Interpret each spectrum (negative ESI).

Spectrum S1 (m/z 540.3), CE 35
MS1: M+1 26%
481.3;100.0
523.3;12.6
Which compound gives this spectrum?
Ion formula probably C25H51NO9P-. This scan alone may not settle the call. Elutes at 94.8 min.

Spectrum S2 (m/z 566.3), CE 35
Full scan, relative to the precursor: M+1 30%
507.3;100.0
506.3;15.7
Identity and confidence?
Ion formula C27H53NO9P-; adduct and structure open. This scan alone may not settle the call. (p = 0.90). Elutes at 94.8 min.

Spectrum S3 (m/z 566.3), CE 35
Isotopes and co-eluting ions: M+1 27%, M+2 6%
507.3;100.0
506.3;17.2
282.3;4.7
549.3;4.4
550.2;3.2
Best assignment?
Ion formula C27H53NO9P-; adduct and structure open. This scan alone may not settle the call. Elutes at 94.9 min.

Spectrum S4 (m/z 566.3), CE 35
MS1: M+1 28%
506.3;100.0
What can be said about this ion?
Ion formula probably C27H53NO9P-. This scan alone may not settle the call. (p = 0.82). Elutes at 95.0 min.

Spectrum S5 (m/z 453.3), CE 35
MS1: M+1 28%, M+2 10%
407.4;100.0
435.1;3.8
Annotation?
Ion formula probably C22H37N4O6-. This scan alone may not settle the call. Elutes at 95.0 min.

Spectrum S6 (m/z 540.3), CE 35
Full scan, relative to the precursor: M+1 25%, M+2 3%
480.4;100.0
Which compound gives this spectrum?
Ion formula probably C25H51NO9P-. This scan alone may not settle the call. Elutes at 95.0 min.

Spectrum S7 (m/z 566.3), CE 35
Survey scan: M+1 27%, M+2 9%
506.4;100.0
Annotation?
Ion formula probably C27H53NO9P-. This scan alone may not settle the call. Elutes at 95.0 min.

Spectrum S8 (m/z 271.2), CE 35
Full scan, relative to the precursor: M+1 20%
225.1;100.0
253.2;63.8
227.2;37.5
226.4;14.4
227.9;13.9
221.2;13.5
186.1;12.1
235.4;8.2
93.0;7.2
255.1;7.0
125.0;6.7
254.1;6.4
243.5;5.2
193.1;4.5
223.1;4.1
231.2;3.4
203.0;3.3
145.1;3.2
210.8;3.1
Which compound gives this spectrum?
Ion formula probably C16H31O3-. The call may need more than this one scan. Elutes at 95.1 min.

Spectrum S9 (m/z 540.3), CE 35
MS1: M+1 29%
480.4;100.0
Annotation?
Ion formula C25H51NO9P-; adduct and structure open. This scan alone may not settle the call. Elutes at 95.1 min.

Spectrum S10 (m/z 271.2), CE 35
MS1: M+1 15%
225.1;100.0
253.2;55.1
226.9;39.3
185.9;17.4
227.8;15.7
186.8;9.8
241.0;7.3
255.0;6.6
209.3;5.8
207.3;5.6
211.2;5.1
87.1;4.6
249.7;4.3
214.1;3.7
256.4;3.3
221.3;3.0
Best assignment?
Ion formula probably C16H31O3-. The call may need more than this one scan. Elutes at 95.1 min.

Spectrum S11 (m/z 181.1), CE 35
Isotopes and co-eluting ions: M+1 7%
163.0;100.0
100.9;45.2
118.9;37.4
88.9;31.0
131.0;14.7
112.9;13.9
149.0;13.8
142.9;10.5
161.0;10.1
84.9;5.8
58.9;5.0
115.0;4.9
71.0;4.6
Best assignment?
Ion formula C6H13O6-; adduct and structure open. This scan alone may not settle the call. Elutes at 95.2 min.

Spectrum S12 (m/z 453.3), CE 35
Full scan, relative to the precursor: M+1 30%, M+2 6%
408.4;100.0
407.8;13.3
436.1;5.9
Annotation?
Ion formula probably C22H37N4O6-. This scan alone may not settle the call. Elutes at 95.2 min.

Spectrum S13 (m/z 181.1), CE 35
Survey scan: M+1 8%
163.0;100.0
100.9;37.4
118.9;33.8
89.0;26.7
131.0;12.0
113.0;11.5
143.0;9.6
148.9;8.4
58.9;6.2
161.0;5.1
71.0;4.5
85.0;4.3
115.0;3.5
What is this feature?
Ion formula C6H13O6-; adduct and structure open. This scan alone may not settle the call. Elutes at 95.2 min.

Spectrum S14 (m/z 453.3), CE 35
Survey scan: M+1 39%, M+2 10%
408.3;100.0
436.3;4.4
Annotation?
Ion formula probably C22H37N4O6-. This scan alone may not settle the call. Elutes at 95.3 min.

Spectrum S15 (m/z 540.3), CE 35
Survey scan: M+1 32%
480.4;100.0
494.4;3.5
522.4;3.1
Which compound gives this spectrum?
Ion formula probably C25H51NO9P-. This scan alone may not settle the call. Elutes at 95.5 min.

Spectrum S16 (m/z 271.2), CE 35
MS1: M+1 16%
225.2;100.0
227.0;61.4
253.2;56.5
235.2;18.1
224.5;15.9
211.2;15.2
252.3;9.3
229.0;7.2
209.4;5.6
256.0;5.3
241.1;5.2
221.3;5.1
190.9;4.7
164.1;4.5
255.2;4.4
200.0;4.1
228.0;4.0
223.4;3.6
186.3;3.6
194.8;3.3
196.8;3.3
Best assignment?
Ion formula probably C16H31O3-. The call may need more than this one scan. Elutes at 95.5 min.

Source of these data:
Listed for the study as a whole: Petroselinum crispum, blank sample
Mass spectrometer: LTQ-FT (Thermo Fisher Scientific)
Sample: tissue: root; organism: Petroselinum crispum; treatment: cultivation shelf grown; cultivar: Paramount
Data set: LC-MS analysis of parsley
Repository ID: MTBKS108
